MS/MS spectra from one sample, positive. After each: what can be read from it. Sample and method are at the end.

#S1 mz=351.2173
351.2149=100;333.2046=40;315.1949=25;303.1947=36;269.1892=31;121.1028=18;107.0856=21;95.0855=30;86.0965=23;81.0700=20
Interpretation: Precursor loses 2 H2O to 315.1949. By mass alone: 107.0856 C8H11+, 95.0855 C7H11+, 86.0965 C5H12N+, 81.0700 C6H9+. Formula: undetermined. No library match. Eluted at 3.5 min.

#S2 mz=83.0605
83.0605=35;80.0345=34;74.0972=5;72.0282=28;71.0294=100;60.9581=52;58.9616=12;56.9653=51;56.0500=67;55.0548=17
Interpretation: The ion is C4H7N2+. This scan alone may not settle the call. Much of the strong signal is not assigned to this ion. Eluted at 3.5 min.

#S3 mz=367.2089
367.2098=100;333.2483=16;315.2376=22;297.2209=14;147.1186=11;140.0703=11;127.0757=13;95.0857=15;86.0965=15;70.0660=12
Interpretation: By mass alone: 95.0857 C7H11+, 86.0965 C5H12N+, 70.0660 C4H8N+. Formula: undetermined. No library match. Eluted at 3.5 min.

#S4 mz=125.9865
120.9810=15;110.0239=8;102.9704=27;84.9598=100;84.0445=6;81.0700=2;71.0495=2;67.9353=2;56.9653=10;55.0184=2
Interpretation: Probably not a sample metabolite as such: calcium adduct ion, CaC3H4NO2+. Estimated probability 0.65. Eluted at 3.5 min.

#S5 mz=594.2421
478.2631=65;462.2760=30;353.2469=47 [C24H33O2+];344.1721=55;335.2369=47 [C24H31O+];208.0672=33;126.0223=100 [C2H8NO3S+];86.0965=98 [C5H12N+];72.0812=30 [C4H10N+];70.0656=33 [C4H8N+]
Interpretation: C26H44NO10S2+; most likely C26H43NO10S2 as [M+H]+. No structure assigned. Likely class: Steroids and steroid derivatives. Estimated probability 0.76. Eluted at 3.6 min.

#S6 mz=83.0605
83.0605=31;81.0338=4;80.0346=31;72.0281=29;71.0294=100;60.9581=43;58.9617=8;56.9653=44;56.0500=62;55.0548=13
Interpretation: The ion is C4H7N2+. This scan alone may not settle the call. Much of the strong signal is not assigned to this ion. Eluted at 3.7 min.

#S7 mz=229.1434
229.1434=32 [C12H21O4+ (precursor)];183.1385=18 [C11H19O2+ (loss of CH2O2)];166.1307=15;165.1275=100 [C11H17O+ (loss of CH2O2 + H2O)];147.1170=92 [C11H15+ (loss of CH6O4)];137.1327=15 [C10H17+ (loss of C2H4O4)];123.1170=19 [C9H15+];107.0856=25 [C8H11+];105.0700=30 [C8H9+];81.0701=23 [C6H9+]
Interpretation: A weak lead: FA 12:2;O2, C12H20O4, [M+H]+. Estimated probability 0.53. Eluted at 3.7 min.

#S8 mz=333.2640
279.2314=100 [C18H31O2+ (loss of 3 H2O)];149.1327=34 [C11H17+];133.1013=30 [C10H13+];123.1170=32 [C9H15+];113.0962=47 [C7H13O+];109.1013=36 [C8H13+];95.0855=73 [C7H11+];85.1013=35 [C6H13+];81.0700=67 [C6H9+];67.0546=47 [C5H7+]
Interpretation: C18H37O5+; most likely C18H36O5 as [M+H]+. No structure assigned. This scan alone may not settle the call. Estimated probability 0.90. Eluted at 3.9 min.

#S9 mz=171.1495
171.1492=96 [C9H19N2O+ (precursor)];150.0142=50;148.9773=17;122.0194=23;109.1025=8 [C8H13+ (loss of CH6N2O)];100.1121=9 [C6H14N+ (loss of C3H5NO)];89.0710=100 [C3H9N2O+ (loss of C6H10)];83.0855=22 [C6H11+ (loss of C3H8N2O)];72.0447=63 [C3H6NO+ (loss of C6H13N)];55.0551=9 [C4H7+]
Interpretation: [M+H]+ of C9H18N2O; best candidate, uncertain: 3-Cyclohexyl-1,1-dimethylurea, CN(C)C(=O)NC1CCCCC1. Estimated probability 0.62. Eluted at 3.9 min.
Possible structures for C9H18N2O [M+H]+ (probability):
- 3-Cyclohexyl-1,1-dimethylurea, CN(C)C(=O)NC1CCCCC1 (0.62)
- not listed (0.38)

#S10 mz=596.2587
464.2813=22;463.2708=34;462.2676=100;338.2555=19;337.2522=66 [C24H33O+];319.2418=35 [C24H31+];227.1433=25 [C16H19O+];209.1327=26 [C16H17+];208.0641=28 [C7H14NO4S+];126.0222=95 [C2H8NO3S+]
Interpretation: [M+H]+ of C26H45NO10S2; a weak lead is 3-Sulfocholyltaurine, CC(CCC(=O)NCCS(=O)(=O)O)C1CCC2C3C(O)CC4CC(OS(=O)(=O)O)CCC4(C)C3CC(O)C12C or something close to it. Likely class: Steroids and steroid derivatives. Estimated probability 0.52. Eluted at 4.0 min.
Possible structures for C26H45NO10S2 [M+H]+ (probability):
- 3-Sulfocholyltaurine, CC(CCC(=O)NCCS(=O)(=O)O)C1CCC2C3C(O)CC4CC(OS(=O)(=O)O)CCC4(C)C3CC(O)C12C (0.40)
- CC(CCC(=O)NCCS(=O)(=O)O)C1CCC2C3C(OS(=O)(=O)O)CC4CC(O)CCC4(C)C3CC(O)C12C (0.13)
- CC(CCC(=O)NCCS(=O)(=O)O)C1CCC2C3C(OS(=O)(=O)O)C(O)C4CC(O)CCC4(C)C3CCC12C (0.06)
- not listed (0.41)

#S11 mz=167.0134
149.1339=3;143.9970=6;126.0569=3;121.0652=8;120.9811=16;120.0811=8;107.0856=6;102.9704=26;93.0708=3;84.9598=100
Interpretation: Likely inorganic or metal-containing ion. Estimated probability 0.80. Eluted at 4.0 min.

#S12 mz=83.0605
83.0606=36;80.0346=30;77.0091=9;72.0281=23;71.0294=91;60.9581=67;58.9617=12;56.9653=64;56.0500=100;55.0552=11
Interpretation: The ion is C4H7N2+. This scan alone may not settle the call. Much of the strong signal is not assigned to this ion. Eluted at 4.1 min.

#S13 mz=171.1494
171.1493=100 [C9H19N2O+ (precursor)];150.0144=59;148.9775=20;132.0054=9;122.0196=26;109.1025=9 [C8H13+ (loss of CH6N2O)];89.0710=98 [C3H9N2O+ (loss of C6H10)];83.0858=27 [C6H11+ (loss of C3H8N2O)];72.0447=73 [C3H6NO+ (loss of C6H13N)];55.0551=9 [C4H7+]
Interpretation: [M+H]+ of C9H18N2O; best candidate, uncertain: 3-Cyclohexyl-1,1-dimethylurea, CN(C)C(=O)NC1CCCCC1. Estimated probability 0.62. Eluted at 4.2 min.
Possible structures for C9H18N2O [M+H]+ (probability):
- 3-Cyclohexyl-1,1-dimethylurea, CN(C)C(=O)NC1CCCCC1 (0.62)
- not listed (0.38)

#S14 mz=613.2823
498.2891=19 [C23H48NO6S2+];480.2786=32;463.2711=32;462.2677=100;337.2523=47;319.2417=24;227.1433=17 [C16H19O+];209.1328=16;208.0640=14 [C7H14NO4S+];126.0222=38 [C2H8NO3S+]
Interpretation: [M+NH4]+ of C26H45NO10S2; a weak lead is 3-Sulfocholyltaurine, CC(CCC(=O)NCCS(=O)(=O)O)C1CCC2C3C(O)CC4CC(OS(=O)(=O)O)CCC4(C)C3CC(O)C12C or something close to it. Likely class: Steroids and steroid derivatives. Estimated probability 0.52. Eluted at 4.2 min.
Possible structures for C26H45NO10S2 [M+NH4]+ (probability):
- 3-Sulfocholyltaurine, CC(CCC(=O)NCCS(=O)(=O)O)C1CCC2C3C(O)CC4CC(OS(=O)(=O)O)CCC4(C)C3CC(O)C12C (0.28)
- CC(CCC(=O)NCCS(=O)(=O)O)C1CCC2C3C(OS(=O)(=O)O)CC4CC(O)CCC4(C)C3CC(O)C12C (0.14)
- CC(CCC(=O)NCCS(=O)(=O)O)C1CCC2C3C(O)CC4CC(O)CCC4(C)C3CC(OS(=O)(=O)O)C12C (in silico) (0.03)
- not listed (0.55)

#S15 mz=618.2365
521.2739=9;520.2717=22 [C26H43NNaO6S+ (loss of H2O4S)];503.2641=6;502.2616=18;485.2521=6;484.2508=18;396.2609=9;395.2560=29;359.2347=5;148.0041=100
Interpretation: [M+Na]+ of C26H45NO10S2; a weak lead is 3-Sulfocholyltaurine, CC(CCC(=O)NCCS(=O)(=O)O)C1CCC2C3C(O)CC4CC(OS(=O)(=O)O)CCC4(C)C3CC(O)C12C or something close to it. Likely class: Steroids and steroid derivatives. Estimated probability 0.52. Eluted at 4.2 min.
Possible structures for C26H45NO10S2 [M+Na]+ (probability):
- 3-Sulfocholyltaurine, CC(CCC(=O)NCCS(=O)(=O)O)C1CCC2C3C(O)CC4CC(OS(=O)(=O)O)CCC4(C)C3CC(O)C12C (0.14)
- CC(CCC(=O)NCCS(=O)(=O)O)C1CCC2C3C(OS(=O)(=O)O)CC4CC(O)CCC4(C)C3CC(O)C12C (0.09)
- CC(CCC(=O)NCCS(=O)(=O)O)C1CCC2C3C(OS(=O)(=O)O)C(O)C4CC(O)CCC4(C)C3CCC12C (0.07)
- not listed (0.70)

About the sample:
Source: Mus musculus
MS platform: Q-Exactive
Preparation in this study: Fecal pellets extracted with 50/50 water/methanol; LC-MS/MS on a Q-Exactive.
Treatment: room air control
Latitude and longitude as deposited: 32.84 N, 117.26 W
Cage: 3
Genotype: LDLR knockout
Material: feces
Time: collection 1
Setting: On counter
Dose: 8 weeks
Extract: 50/50 water/methanol
Medium: high-fat diet
Dataset: Mouse Fecal Metabolites
Accession: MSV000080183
